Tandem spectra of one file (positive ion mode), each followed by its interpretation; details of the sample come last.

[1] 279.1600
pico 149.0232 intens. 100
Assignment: [M+H]+ of C16H22O4; a weak lead is Dibutyl phthalate, CCCCOC(=O)c1ccccc1C(=O)OCCCC or something close to it. Class: Benzene and substituted derivatives. Eluted at 1363 s.
Possible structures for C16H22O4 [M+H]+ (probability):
  Dibutyl phthalate, CCCCOC(=O)c1ccccc1C(=O)OCCCC: 51%
  Diisobutyl phthalate, CC(C)COC(=O)c1ccccc1C(=O)OCC(C)C: 7%
  MEHP, CCCCC(CC)COC(=O)c1ccccc1C(=O)O: 5%
  not listed: 37%
Assigned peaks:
  m/z 149.0232 C8H5O3+

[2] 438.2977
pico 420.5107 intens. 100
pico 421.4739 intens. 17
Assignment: The ion is C21H45NO6P+. A better scan would help confirm this. Some main peaks are unassigned, so the spectrum may be mixed. Eluted at 1331 s.

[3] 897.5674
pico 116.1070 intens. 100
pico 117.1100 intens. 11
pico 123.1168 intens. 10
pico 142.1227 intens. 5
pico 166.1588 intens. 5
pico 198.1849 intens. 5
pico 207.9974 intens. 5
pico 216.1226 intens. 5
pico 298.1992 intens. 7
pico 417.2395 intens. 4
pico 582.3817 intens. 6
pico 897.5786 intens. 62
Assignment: Fragments with one fitting formula: 166.1588 C11H20N+, 123.1168 C9H15+. Eluted at 1360 s.

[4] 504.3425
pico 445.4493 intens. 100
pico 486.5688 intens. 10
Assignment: The ion is C24H52NNaO6P+. A better scan would help confirm this. Some main peaks are unassigned, so the spectrum may be mixed. Eluted at 1334 s.

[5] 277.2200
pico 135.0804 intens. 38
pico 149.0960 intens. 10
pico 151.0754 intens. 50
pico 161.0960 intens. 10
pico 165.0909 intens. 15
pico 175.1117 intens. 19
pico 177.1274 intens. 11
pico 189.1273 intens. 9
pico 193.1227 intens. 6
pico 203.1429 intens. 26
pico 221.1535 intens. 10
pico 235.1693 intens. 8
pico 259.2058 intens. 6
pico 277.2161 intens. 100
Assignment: Unknown. Eluted at 1321 s.

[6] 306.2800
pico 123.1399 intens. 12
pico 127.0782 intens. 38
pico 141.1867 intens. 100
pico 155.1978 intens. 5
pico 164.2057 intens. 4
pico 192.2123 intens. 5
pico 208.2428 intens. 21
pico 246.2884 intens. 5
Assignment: The ion is C20H36NO+. A better scan would help confirm this. Some main peaks are unassigned, so the spectrum may be mixed. Eluted at 1338 s.

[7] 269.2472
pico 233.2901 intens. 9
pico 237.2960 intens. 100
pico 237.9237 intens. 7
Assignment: Best ion formula, uncertain: C17H33O2+. Some main peaks are unassigned, so the spectrum may be mixed. Eluted at 1350 s.

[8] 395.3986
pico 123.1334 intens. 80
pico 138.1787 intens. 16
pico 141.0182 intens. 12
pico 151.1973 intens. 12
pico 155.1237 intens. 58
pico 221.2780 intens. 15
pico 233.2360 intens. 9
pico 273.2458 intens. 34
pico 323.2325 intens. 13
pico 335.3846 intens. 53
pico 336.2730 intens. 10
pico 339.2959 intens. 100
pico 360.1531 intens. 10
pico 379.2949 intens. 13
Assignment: The ion is C25H51N2O+. A better scan would help confirm this. Some main peaks are unassigned, so the spectrum may be mixed. Eluted at 1361 s.

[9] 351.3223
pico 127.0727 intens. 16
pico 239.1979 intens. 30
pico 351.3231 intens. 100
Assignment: C19H39N6+; most likely C19H38N6 as [M+H]+. No structure assigned. Eluted at 1379 s.
Possible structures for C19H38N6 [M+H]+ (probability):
  CC(C)(C)CC(C)(C)Nc1nc(N)nc(NC(C)(C)CC(C)(C)C)n1 (in silico): 18%
  not listed: 82%
Assigned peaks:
  m/z 239.1979 C11H23N6+
  m/z 351.3231 C19H39N6+ precursor

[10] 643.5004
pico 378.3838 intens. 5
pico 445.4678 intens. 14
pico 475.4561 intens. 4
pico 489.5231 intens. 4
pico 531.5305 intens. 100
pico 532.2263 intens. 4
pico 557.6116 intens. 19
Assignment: Reads as inorganic or metal-containing ion. A better scan would help confirm this. Eluted at 1341 s.

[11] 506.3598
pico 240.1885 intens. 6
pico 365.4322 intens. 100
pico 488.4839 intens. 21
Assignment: Best ion formula, uncertain: C26H53NO6P+. A better scan would help confirm this. Some main peaks are unassigned, so the spectrum may be mixed. Eluted at 1342 s.

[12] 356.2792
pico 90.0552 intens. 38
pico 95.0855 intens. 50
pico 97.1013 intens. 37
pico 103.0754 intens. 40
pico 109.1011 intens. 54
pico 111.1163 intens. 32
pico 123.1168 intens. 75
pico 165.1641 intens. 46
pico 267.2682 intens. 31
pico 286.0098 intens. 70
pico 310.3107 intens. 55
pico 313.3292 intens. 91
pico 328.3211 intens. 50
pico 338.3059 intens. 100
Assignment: Best ion formula, uncertain: C20H38NO4+. A better scan would help confirm this. Eluted at 1322 s.

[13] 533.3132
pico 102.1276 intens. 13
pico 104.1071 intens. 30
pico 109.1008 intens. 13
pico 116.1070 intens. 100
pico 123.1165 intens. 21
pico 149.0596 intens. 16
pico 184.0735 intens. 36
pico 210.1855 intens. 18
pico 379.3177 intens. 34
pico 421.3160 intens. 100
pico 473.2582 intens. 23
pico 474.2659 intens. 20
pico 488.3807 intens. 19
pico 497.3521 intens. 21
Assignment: Fragments with one fitting formula: 123.1165 C9H15+, 109.1008 C8H13+, 104.1071 C5H14NO+, 102.1276 C6H16N+. Eluted at 1324 s.

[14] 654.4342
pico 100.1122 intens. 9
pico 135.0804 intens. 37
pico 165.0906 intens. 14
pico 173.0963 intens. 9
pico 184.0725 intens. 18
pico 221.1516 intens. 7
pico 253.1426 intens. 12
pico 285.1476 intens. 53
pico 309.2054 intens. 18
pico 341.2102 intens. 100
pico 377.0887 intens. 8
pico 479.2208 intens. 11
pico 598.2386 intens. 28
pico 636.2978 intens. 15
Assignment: Best ion formula, uncertain: C39H60NO7+. Eluted at 1377 s.
Assigned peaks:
  m/z 135.0804 C9H11O+
  m/z 165.0906 C10H13O2+
  m/z 173.0963 C12H13O+
  m/z 184.0725 C9H12O4+•
  m/z 253.1426 C14H21O4+
  m/z 285.1476 C18H21O3+
  m/z 309.2054 C18H29O4+
  m/z 341.2102 C22H29O3+

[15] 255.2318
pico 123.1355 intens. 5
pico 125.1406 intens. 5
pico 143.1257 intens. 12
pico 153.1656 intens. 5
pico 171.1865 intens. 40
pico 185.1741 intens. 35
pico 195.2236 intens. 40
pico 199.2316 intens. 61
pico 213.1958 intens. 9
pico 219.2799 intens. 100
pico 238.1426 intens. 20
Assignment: Best ion formula, uncertain: C16H31O2+. A better scan would help confirm this. Some main peaks are unassigned, so the spectrum may be mixed. Eluted at 1331 s.

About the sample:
Source: Homo sapiens
Acquired on: LTQ Orbitrap Velos
Study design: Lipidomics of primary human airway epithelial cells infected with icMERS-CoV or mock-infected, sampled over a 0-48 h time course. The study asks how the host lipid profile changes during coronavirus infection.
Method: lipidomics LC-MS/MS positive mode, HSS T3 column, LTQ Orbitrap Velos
Material: primary human airway epithelial cells
Treatment: icMERS-CoV infection
Time: 48 h
Data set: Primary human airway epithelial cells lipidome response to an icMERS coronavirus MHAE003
